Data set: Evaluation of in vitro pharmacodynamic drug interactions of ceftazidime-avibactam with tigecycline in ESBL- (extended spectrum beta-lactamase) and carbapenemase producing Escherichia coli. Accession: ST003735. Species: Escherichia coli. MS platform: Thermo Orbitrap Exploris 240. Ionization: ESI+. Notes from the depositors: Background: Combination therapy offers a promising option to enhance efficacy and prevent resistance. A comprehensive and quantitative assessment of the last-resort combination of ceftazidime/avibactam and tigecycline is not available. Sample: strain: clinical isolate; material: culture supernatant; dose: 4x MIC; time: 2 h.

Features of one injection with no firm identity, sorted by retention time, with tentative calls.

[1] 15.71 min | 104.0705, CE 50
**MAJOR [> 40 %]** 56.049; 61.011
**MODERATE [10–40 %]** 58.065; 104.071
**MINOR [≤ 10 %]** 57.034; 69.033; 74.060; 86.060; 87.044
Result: Ion C4H10NO2+, likely [M+H]+ of C4H9NO2; structure open. Estimated probability 0.86.
Ranked candidates for C4H9NO2 [M+H]+: 0.11 (3-aminooxetan-3-yl)methanol, NC1(CO)COC1; 0.89 other
Assigned peaks: 104.071 C4H10NO2+ precursor; 87.044 C4H7O2+ loss of NH3; 69.033 C4H5O+ loss of H2O + NH3; 58.065 C3H8N+ loss of CH2O2; 57.034 C3H5O+ loss of CH5NO; 56.049 C3H6N+ loss of CH4O2

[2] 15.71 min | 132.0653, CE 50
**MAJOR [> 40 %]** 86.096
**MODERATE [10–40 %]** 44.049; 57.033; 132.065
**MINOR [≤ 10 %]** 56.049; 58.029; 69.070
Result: The ion is C5H10NO3+. Some main peaks are unassigned, so the spectrum may be mixed. The spectrum may be mixed.

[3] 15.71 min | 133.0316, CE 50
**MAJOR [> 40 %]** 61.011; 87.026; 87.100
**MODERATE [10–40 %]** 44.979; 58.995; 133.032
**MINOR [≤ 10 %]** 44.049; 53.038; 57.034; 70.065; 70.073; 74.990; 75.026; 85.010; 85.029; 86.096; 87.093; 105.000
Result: Ion C5H9O2S+, likely [M+H]+ of C5H8O2S; structure open. Estimated probability 0.73. The spectrum may be mixed.
Ranked candidates for C5H8O2S [M+H]+: 0.19 3-methylsulfanyloxolan-2-one, CSC1CCOC1=O; 0.81 other
Assigned peaks: 133.032 C5H9O2S+ precursor; 105.000 C3H5O2S+ loss of C2H4; 87.026 C4H7S+ loss of CH2O2; 85.029 C4H5O2+ loss of CH4S; 85.010 C4H5S+ loss of CH4O2; 75.026 C3H7S+ loss of C2H2O2; 74.990 C2H3OS+ loss of C3H6O; 61.011 C2H5S+ loss of C3H4O2; 58.995 C2H3S+ loss of C3H6O2; 57.034 C3H5O+ loss of C2H4OS; 53.038 C4H5+ loss of CH4O2S; 44.979 CHS+ loss of C4H8O2

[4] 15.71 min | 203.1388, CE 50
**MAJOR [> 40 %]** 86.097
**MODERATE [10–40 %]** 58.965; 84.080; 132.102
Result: Ion C9H19N2O3+, likely [M+H]+ of C9H18N2O3; structure open. Likely class: Carboxylic acids and derivatives. Estimated probability 0.79.
Ranked candidates for C9H18N2O3 [M+H]+: 0.30 Ala-Ile, CCC(C)C(NC(=O)C(C)N)C(=O)O; 0.10 Ala-Leu, CC(C)CC(NC(=O)C(C)N)C(=O)O; 0.04 H-Beta-Ala-Leu-OH, CC(C)CC(NC(=O)CCN)C(=O)O; 0.56 other
Assigned peaks: 132.102 C6H14NO2+ loss of C3H5NO; 86.097 C5H12N+; 84.080 C5H10N+

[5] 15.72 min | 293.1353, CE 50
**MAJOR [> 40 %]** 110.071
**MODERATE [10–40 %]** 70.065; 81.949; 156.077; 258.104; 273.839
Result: Likely His-his, NC(Cc1c[nH]cn1)C(=O)NC(Cc1c[nH]cn1)C(=O)O or a close isomer (C12H16N6O3, [M+H]+). Estimated probability 0.81.
Ranked candidates for C12H16N6O3 [M+H]+: 0.81 His-his, NC(Cc1c[nH]cn1)C(=O)NC(Cc1c[nH]cn1)C(=O)O; 0.19 other
Assigned peaks: 156.077 C6H10N3O2+; 110.071 C5H8N3+; 70.065 C4H8N+

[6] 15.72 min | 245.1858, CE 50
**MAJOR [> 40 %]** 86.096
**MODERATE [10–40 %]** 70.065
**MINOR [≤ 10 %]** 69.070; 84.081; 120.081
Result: [M+H]+ of C12H24N2O3; a weak lead is H-Leu-Ile-OH, CCC(C)C(NC(=O)C(N)CC(C)C)C(=O)O or something close to it. Likely class: Carboxylic acids and derivatives. Estimated probability 0.57.
Assigned peaks: 120.081 C8H10N+; 86.096 C5H12N+; 84.081 C5H10N+; 70.065 C4H8N+; 69.070 C5H9+

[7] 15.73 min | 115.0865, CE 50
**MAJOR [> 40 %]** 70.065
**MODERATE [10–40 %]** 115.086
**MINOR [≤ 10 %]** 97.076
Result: The ion is C5H11N2O+. Likely class: Carboxylic acids and derivatives. Estimated probability 1.00.
Ranked candidates: 0.30 Ornithine, NCCCC(N)C(=O)O as [M+H-H2O]+; 0.04 prolinamide, NC(=O)C1CCCN1 as [M+H]+; 0.66 other
Assigned peaks: 115.086 C5H11N2O+ precursor; 97.076 C5H9N2+ loss of H2O; 70.065 C4H8N+ loss of CH3NO

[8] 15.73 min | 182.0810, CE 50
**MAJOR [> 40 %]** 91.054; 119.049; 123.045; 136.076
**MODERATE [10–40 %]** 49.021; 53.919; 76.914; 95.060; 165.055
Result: [M+H]+ of C9H11NO3, probably Tyrosine, NC(Cc1ccc(O)cc1)C(=O)O. Likely class: Carboxylic acids and derivatives. Estimated probability 0.90.
Ranked candidates for C9H11NO3 [M+H]+: 0.90 Tyrosine, NC(Cc1ccc(O)cc1)C(=O)O; 0.10 other
Assigned peaks: 165.055 C9H9O3+ loss of NH3; 136.076 C8H10NO+ tyrosine immonium; 123.045 C7H7O2+ loss of C2H5NO; 119.049 C8H7O+ loss of CH5NO2; 91.054 C7H7+ benzyl/tropylium
